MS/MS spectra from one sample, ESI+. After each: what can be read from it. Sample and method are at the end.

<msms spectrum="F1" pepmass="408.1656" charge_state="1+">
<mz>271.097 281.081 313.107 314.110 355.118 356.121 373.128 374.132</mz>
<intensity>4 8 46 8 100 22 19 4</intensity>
<annotation>"C16H15O4+" "C17H13O4+" "C18H17O5+ loss of C2H9NO3" "" "C20H19O6+ loss of 2 H2O + NH3" "" "C20H21O7+ loss of H2O + NH3" ""</annotation>
</msms>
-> Tentatively COc1cc(CCC(=O)O)cc(-c2cc(CCC(=O)O)cc(OC)c2O)c1O (C20H22O8, [M+NH4]+). Estimated probability 0.64. Retention 3.3 min.
Chance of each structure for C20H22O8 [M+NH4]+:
- 64% COc1cc(CCC(=O)O)cc(-c2cc(CCC(=O)O)cc(OC)c2O)c1O
- 36% not listed

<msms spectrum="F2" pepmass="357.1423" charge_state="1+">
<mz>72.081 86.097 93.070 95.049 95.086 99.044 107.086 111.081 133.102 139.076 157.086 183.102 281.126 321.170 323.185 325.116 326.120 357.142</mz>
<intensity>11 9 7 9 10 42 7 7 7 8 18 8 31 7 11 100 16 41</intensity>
<annotation>"C4H10N+" "C5H12N+" "C7H9+" "C6H7O+" "C7H11+" "C5H7O2+" "C8H11+" "C7H11O+" "C10H13+" "C8H11O2+" "C8H13O3+" "C10H15O3+" "C15H18N2NaO2+ loss of C2H4O3" "" "" "C16H18N2NaO4+ loss of CH4O" "" "C17H22N2NaO5+ (precursor)"</annotation>
</msms>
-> C17H22N2NaO5+; most likely C17H22N2O5 as [M+Na]+. No structure assigned. This ion alone may not settle the call. Estimated probability 0.71. Retention 3.3 min.

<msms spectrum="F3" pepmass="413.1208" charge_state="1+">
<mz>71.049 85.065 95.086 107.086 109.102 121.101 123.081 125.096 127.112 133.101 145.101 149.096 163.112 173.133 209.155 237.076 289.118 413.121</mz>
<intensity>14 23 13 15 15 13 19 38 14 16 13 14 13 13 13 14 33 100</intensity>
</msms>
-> By mass alone: 173.133 C13H17+, 163.112 C11H15O+, 149.096 C10H13O+, 145.101 C11H13+, 133.101 C10H13+, 127.112 C8H15O+, 125.096 C8H13O+, 123.081 C8H11O+, 121.101 C9H13+, 109.102 C8H13+, 107.086 C8H11+, 95.086 C7H11+, 85.065 C5H9O+, 71.049 C4H7O+. Tentative formulas, best first: C18H25N2O5S2+ 0.10. Retention 3.3 min.

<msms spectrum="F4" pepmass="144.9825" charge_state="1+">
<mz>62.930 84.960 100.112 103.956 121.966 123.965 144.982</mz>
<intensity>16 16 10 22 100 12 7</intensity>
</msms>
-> Reads as inorganic or metal-containing ion. Estimated probability 0.80. Retention 3.3 min.

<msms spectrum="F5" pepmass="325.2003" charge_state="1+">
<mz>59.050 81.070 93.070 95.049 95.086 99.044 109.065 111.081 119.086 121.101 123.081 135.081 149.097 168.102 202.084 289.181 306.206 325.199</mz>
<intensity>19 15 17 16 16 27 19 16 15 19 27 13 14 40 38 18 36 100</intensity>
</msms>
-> By mass alone: 149.097 C10H13O+, 135.081 C9H11O+, 123.081 C8H11O+, 121.101 C9H13+, 119.086 C9H11+, 111.081 C7H11O+, 109.065 C7H9O+, 99.044 C5H7O2+, 95.086 C7H11+, 95.049 C6H7O+, 93.070 C7H9+, 81.070 C6H9+, 59.050 C3H7O+. Retention 3.3 min.

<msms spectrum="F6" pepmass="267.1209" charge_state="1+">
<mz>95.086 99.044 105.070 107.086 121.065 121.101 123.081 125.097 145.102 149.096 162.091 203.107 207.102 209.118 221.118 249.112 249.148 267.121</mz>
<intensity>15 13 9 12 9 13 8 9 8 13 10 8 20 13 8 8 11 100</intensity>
<annotation>"C7H11+" "C5H7O2+" "C8H9+" "C8H11+" "C8H9O+" "C9H13+" "C8H11O+" "C8H13O+" "C11H13+" "C10H13O+" "" "" "C12H15O3+ loss of H5NaO2" "C12H17O3+ loss of H3NaO2" "" "" "" "C12H20NaO5+ (precursor)"</annotation>
</msms>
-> C12H20NaO5+; most likely C12H20O5 as [M+Na]+. No structure assigned. A better scan would help confirm this. Estimated probability 0.77. Retention 3.3 min.

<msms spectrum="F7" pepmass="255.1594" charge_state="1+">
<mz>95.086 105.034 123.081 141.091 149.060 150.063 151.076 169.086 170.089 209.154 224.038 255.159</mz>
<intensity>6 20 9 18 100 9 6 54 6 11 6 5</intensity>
<annotation>"C7H11+" "C7H5O+" "C8H11O+" "C8H13O2+" "" "" "C9H11O2+" "C9H13O3+ loss of C5H10O" "" "C13H21O2+ loss of CH2O2" "" "C14H23O4+ (precursor)"</annotation>
</msms>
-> C14H23O4+; most likely C14H22O4 as [M+H]+. No structure assigned. Estimated probability 0.94. Retention 3.3 min.

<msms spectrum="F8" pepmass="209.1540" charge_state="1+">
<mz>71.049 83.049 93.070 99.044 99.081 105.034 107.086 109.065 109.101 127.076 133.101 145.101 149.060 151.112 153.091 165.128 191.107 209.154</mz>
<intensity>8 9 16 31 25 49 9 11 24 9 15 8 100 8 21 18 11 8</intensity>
<annotation>"C4H7O+" "C5H7O+" "C7H9+" "C5H7O2+" "C6H11O+" "C7H5O+" "C8H11+" "C7H9O+" "C8H13+" "C7H11O2+ loss of C6H10" "C10H13+ loss of C3H8O2" "C11H13+ loss of C2H8O2" "" "C10H15O+ loss of C3H6O" "C9H13O2+ loss of C4H8" "C11H17O+ loss of C2H4O" "" "C13H21O2+ (precursor)"</annotation>
</msms>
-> C13H21O2+; most likely C13H20O2 as [M+H]+. No structure assigned. Estimated probability 0.89. Retention 3.3 min.

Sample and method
Organism: Homo sapiens
Acquired on: Q Exactive
Study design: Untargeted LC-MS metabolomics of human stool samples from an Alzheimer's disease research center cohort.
Material: stool
Data set: U19 Stanford ADRC Samples
